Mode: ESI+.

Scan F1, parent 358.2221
(85.0648,74) = C5H9O+
(93.0699,50) = C7H9+
(95.0854,67) = C7H11+
(99.0440,100) = C5H7O2+
(107.0866,48) = C8H11+
(123.0804,58) = C8H11O+
(125.0976,54)
(137.0596,69) = C8H9O2+
(148.0970,63) = C6H14NO3+
(294.2054,64) = C17H28NO3+
Annotation: Ion formula probably C18H32NO6+. (p = 0.59). Retention time: 3.8 min.

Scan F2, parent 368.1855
(81.0699,38) = C6H9+
(93.0696,38) = C7H9+
(95.0854,41) = C7H11+
(99.0439,64) = C5H7O2+
(107.0853,45) = C8H11+
(116.0706,31) = C5H10NO2+
(119.0858,31) = C9H11+
(132.0113,100)
(308.1667,82) = C20H22NO2+
(322.1826,57) = C21H24NO2+
Annotation: Ion formula probably C22H26NO4+. (p = 0.57). Retention time: 3.9 min.

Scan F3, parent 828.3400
(81.0335,20) = C5H5O+
(137.0601,20) = C8H9O2+
(167.0704,100) = C9H11O3+
(173.0598,17) = C11H9O2+
(181.0495,43) = C9H9O4+
(191.0702,29) = C11H11O3+
(205.0862,15) = C12H13O3+
(416.1444,14) = C32H18N+
(417.1548,40) = C22H25O8+
(565.2063,32) = C31H33O10+
Annotation: Tentatively COc1cc(C(O)C(CO)Oc2c(OC)cc(C3OCC4C(c5cc(OC)c(OC(CO)C(O)c6ccc(O)c(OC)c6)c(OC)c5)OCC34)cc2OC)ccc1O or a related isomer (C42H50O16, [M+NH4]+). (p = 0.52). Retention time: 3.6 min.
Structure candidates for C42H50O16 [M+NH4]+, most likely first: COc1cc(C(O)C(CO)Oc2ccc(C(O)C(CO)Oc3c(OC)cc(C4OCC5C(c6cc(OC)c(O)c(OC)c6)OCC45)cc3OC)cc2OC)ccc1O: 0.20; COc1cc(C(O)C(CO)Oc2c(OC)cc(C3OCC4C(c5cc(OC)c(OC(CO)C(O)c6ccc(O)c(OC)c6)c(OC)c5)OCC34)cc2OC)ccc1O: 0.07; Phyllostadimer A, COc1cc(C(O)C2COC(c3cc(OC)c(O)c(OC)c3)C(C3COC(C(O)c4ccc(O)c(OC)c4)COC3c3cc(OC)c(O)c(OC)c3)CO2)ccc1O: 0.03; not listed: 0.70

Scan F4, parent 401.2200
(83.0856,100) = C6H11+
(97.1012,58) = C7H13+
(99.0440,37) = C5H7O2+
(111.0805,52) = C7H11O+
(125.0962,77) = C8H13O+
(167.0703,65) = C9H11O3+
(175.0966,55) = C8H15O4+
(189.1123,43) = C9H17O4+
(227.1276,34) = C12H19O4+
(401.2173,48) = C20H33O8+ precursor
Annotation: Ion formula probably C20H33O8+. (p = 0.70). Retention time: 3.6 min.

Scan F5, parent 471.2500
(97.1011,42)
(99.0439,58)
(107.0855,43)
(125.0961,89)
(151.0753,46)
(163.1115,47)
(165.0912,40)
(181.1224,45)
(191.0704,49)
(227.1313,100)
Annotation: Small ions: 107.0855 C8H11+, 97.1011 C7H13+. Retention time: 4.0 min.

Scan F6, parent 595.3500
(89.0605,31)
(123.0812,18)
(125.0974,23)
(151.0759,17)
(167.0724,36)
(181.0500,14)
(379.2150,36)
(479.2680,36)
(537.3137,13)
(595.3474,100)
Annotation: Small ions: 125.0974 C8H13O+, 89.0605 C4H9O2+. Possible markers: 89.0605 (polyethylene glycol unit). Retention time: 3.9 min.

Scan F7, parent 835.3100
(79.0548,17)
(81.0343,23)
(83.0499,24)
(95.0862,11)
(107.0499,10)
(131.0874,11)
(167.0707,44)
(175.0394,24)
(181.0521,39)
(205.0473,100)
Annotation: Small ions: 95.0862 C7H11+, 79.0548 C6H7+. Retention time: 3.4 min.

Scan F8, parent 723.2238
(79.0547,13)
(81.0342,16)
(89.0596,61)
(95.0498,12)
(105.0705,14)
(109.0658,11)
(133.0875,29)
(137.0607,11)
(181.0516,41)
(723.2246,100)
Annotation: Small ions: 109.0658 C7H9O+, 105.0705 C8H9+, 89.0596 C4H9O2+, 79.0547 C6H7+. Possible markers: 89.0596 (polyethylene glycol unit). Retention time: 3.3 min.

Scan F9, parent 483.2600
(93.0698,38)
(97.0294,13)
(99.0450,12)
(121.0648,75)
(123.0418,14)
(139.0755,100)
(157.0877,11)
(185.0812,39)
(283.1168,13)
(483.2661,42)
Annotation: Small ions: 99.0450 C5H7O2+, 97.0294 C5H5O2+, 93.0698 C7H9+. Tentative formulas, best first: C26H35N4O5+ 0.19. Retention time: 3.0 min.

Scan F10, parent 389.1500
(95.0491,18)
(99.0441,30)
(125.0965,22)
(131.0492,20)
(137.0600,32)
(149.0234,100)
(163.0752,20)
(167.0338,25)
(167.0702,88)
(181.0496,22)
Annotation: Tentative formulas, best first: C23H21N2O4+ 0.29. Retention time: 2.8 min.

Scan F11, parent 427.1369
(85.0648,21) = C5H9O+
(95.0492,19) = C6H7O+
(99.0440,33) = C5H7O2+
(107.0855,21) = C8H11+
(109.0649,19) = C7H9O+
(123.0807,21) = C8H11O+
(125.0961,27) = C8H13O+
(127.0754,19) = C7H11O2+
(230.0549,23)
(427.1369,100) = C21H24NaO8+ precursor
Annotation: Ion C21H24NaO8+, likely [M+Na]+ of C21H24O8; structure open. (p = 0.79). Retention time: 3.1 min.

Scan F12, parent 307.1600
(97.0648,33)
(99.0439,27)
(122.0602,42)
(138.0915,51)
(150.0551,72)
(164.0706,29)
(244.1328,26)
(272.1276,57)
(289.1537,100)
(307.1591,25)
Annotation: Unknown. Retention time: 2.9 min.

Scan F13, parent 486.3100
(59.0496,30) = C3H7O+
(95.0854,28) = C7H11+
(99.0441,65) = C5H7O2+
(107.0492,32) = C7H7O+
(109.0647,34) = C7H9O+
(125.0961,43) = C8H13O+
(133.0651,30) = C9H9O+
(165.0909,36) = C10H13O2+
(183.1022,42) = C10H15O3+
(325.1428,100)
Annotation: Ion formula probably C25H44NO8+. This ion alone may not settle the call. (p = 0.62). Retention time: 3.6 min.

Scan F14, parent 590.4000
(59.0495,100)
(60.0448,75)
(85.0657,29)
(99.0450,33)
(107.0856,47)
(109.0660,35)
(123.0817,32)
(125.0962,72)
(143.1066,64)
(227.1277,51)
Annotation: Small ions: 123.0817 C8H11O+, 109.0660 C7H9O+, 107.0856 C8H11+, 99.0450 C5H7O2+, 60.0448 C2H6NO+, 59.0495 C3H7O+. Retention time: 3.8 min.

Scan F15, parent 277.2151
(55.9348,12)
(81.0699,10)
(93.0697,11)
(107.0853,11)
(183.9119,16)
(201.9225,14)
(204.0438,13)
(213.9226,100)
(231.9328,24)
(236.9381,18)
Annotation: Ion formula probably C18H29O2+. Much of the strong signal is not assigned to this ion. Retention time: 3.7 min.

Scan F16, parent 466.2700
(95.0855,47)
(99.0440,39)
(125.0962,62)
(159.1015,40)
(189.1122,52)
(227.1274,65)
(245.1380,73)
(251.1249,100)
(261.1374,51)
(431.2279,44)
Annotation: Small ions: 95.0855 C7H11+. Tentative formulas, best first: C27H36N3O4+ 0.27. Retention time: 3.4 min.

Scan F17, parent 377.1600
(81.0699,57) = C6H9+
(95.0854,21) = C7H11+
(99.0439,24) = C5H7O2+
(99.0803,73) = C6H11O+
(107.0866,23) = C8H11+
(124.0870,37)
(125.0963,37) = C8H13O+
(156.0112,100)
(204.0438,72)
(279.0910,27)
Annotation: Ion formula probably C20H25O7+. This ion alone may not settle the call. (p = 0.84). Retention time: 3.8 min.

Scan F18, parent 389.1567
(55.0183,28) = C3H3O+
(99.0439,28) = C5H7O2+
(123.0805,25) = C8H11O+
(137.0597,45) = C8H9O2+
(149.0233,85) = C8H5O3+
(167.0700,49) = C9H11O3+
(177.0545,53) = C10H9O3+
(181.0494,100) = C9H9O4+
(209.0807,60) = C11H13O4+
(389.1617,24) = C21H25O7+ precursor
Annotation: Tentatively Medioresil, COc1cc(C2OCC3C(c4cc(OC)c(O)c(OC)c4)OCC23)ccc1O or a related isomer (C21H24O7, [M+H]+). (p = 0.68). Retention time: 3.2 min.
Structure candidates for C21H24O7 [M+H]+, most likely first: Medioresil, COc1cc(C2OCC3C(c4cc(OC)c(O)c(OC)c4)OCC23)ccc1O: 0.29; not listed: 0.71

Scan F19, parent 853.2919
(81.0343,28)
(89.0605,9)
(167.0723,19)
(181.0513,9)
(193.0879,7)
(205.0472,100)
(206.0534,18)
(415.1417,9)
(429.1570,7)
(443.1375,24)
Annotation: Small ions: 89.0605 C4H9O2+. Retention time: 3.3 min.

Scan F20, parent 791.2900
(79.0550,16) = C6H7+
(81.0335,22) = C5H5O+
(131.0509,16)
(137.0598,35) = C8H9O2+
(151.0391,49) = C8H7O3+
(167.0702,75) = C9H11O3+
(173.0596,18) = C11H9O2+
(181.0495,87) = C9H9O4+
(191.0703,100) = C11H11O3+
(207.0683,17)
Annotation: Ion formula probably C42H47O15+. (p = 0.83). Retention time: 3.7 min.

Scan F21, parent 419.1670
(99.0439,15) = C5H7O2+
(109.0660,11) = C7H9O+
(125.0964,10) = C8H13O+
(133.0648,10) = C9H9O+
(137.0599,12) = C8H9O2+
(161.0596,35) = C10H9O2+
(167.0703,100) = C9H11O3+
(168.0739,11)
(193.0861,22) = C11H13O3+
(401.1584,12) = C22H25O7+
Annotation: Ion C22H27O8+, likely [M+H]+ of C22H26O8; structure open. (p = 0.90). Retention time: 2.8 min.
Structure candidates for C22H26O8 [M+H]+, most likely first: 3,4-bis[(4-hydroxy-3,5-dimethoxyphenyl)methyl]oxolan-2-one, COc1cc(CC2COC(=O)C2Cc2cc(OC)c(O)c(OC)c2)cc(OC)c1O (in silico): 0.11; not listed: 0.89

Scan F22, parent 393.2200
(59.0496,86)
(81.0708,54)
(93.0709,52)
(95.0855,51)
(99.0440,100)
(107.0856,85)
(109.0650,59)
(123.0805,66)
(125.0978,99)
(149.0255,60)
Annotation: Small ions: 107.0856 C8H11+, 95.0855 C7H11+, 93.0709 C7H9+, 81.0708 C6H9+, 59.0496 C3H7O+. Retention time: 3.4 min.

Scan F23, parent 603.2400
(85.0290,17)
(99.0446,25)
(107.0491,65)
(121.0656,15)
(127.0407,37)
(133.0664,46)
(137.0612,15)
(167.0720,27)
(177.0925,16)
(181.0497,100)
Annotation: Small ions: 85.0290 C4H5O2+. Retention time: 3.0 min.

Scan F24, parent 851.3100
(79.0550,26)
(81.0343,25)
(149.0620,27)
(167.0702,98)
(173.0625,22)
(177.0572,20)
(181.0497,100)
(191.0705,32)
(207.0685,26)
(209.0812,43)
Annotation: Small ions: 79.0550 C6H7+. Retention time: 3.7 min.

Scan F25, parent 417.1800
(99.0440,43) = C5H7O2+
(107.0492,100) = C7H7O+
(130.0654,46) = C9H8N+
(167.0703,45) = C9H11O3+
(181.0495,25) = C9H9O4+
(183.1018,20) = C10H15O3+
(188.0707,81) = C11H10NO2+
(191.0704,92) = C11H11O3+
(207.0653,22) = C11H11O4+
(294.1117,93) = C18H16NO3+
Annotation: Ion C25H25N2O4+, likely [M+H]+ of C25H24N2O4; structure open. A better scan would help confirm this. (p = 0.72). Retention time: 2.9 min.

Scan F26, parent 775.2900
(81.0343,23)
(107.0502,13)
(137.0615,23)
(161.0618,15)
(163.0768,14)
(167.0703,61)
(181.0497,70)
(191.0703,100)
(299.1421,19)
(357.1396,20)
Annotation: Small ions: 107.0502 C7H7O+. Retention time: 3.5 min.

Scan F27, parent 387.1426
(99.0440,68) = C5H7O2+
(107.0503,56) = C7H7O+
(109.0647,52) = C7H9O+
(123.0804,51) = C8H11O+
(137.0601,58) = C8H9O2+
(153.0909,69) = C9H13O2+
(165.0913,47) = C10H13O2+
(167.0706,100) = C9H11O3+
(177.0570,53)
(207.0656,80) = C11H11O4+
Annotation: Ion formula C21H23O7+; adduct and structure open. A better scan would help confirm this. (p = 0.96). Retention time: 3.0 min.
Structure candidates for C21H24O8 [M+H-H2O]+, most likely first: COc1cc(C=CC=O)ccc1OC(CO)C(O)c1cc(OC)c(O)c(OC)c1: 0.18; Nitidanin, COc1cc(C2Oc3cc(C=CCO)cc(OC)c3OC2CO)cc(OC)c1O: 0.14; C=CC(O)c1cc(OC)c2c(c1)OC(c1cc(OC)c(O)c(OC)c1)C(CO)O2: 0.03; not listed: 0.65

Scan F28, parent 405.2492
(55.0547,20) = C4H7+
(83.0855,21) = C6H11+
(97.1011,69) = C7H13+
(107.0854,24) = C8H11+
(125.0961,100) = C8H13O+
(189.1122,72) = C9H17O4+
(217.1433,35) = C11H21O4+
(227.1275,36) = C12H19O4+
(245.1378,43) = C12H21O5+
(387.2375,68) = C20H35O7+
Annotation: Ion formula probably C20H37O8+. Retention time: 3.8 min.

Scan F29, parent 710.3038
(71.0493,12) = C4H7O+
(113.0608,4) = C6H9O2+
(127.0753,17) = C7H11O2+
(131.0704,8) = C6H11O3+
(137.0599,6) = C8H9O2+
(145.0859,100) = C7H13O3+
(146.0895,8)
(191.0938,4)
(341.1445,3)
(447.3567,3)
Annotation: Ion formula probably C34H48NO15+. (p = 0.51). Retention time: 3.7 min.

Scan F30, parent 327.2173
(83.0493,59) = C5H7O+
(95.0855,58) = C7H11+
(99.0441,65) = C5H7O2+
(123.0806,60) = C8H11O+
(137.0598,51) = C8H9O2+
(155.1088,51)
(163.1117,100) = C11H15O+
(223.1325,52) = C13H19O3+
(249.1848,51) = C16H25O2+
(291.1991,56)
Annotation: Ion C18H31O5+, likely [M+H]+ of C18H30O5; structure open. (p = 0.79). Retention time: 3.5 min.

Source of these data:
Source: Homo sapiens
Instrument: Q Exactive
Preparation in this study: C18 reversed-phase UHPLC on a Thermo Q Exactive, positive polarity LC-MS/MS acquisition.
Material: feces
Method: C18 RP-UHPLC, positive mode, Q Exactive
Data set: ONR HumanStudy
Accession: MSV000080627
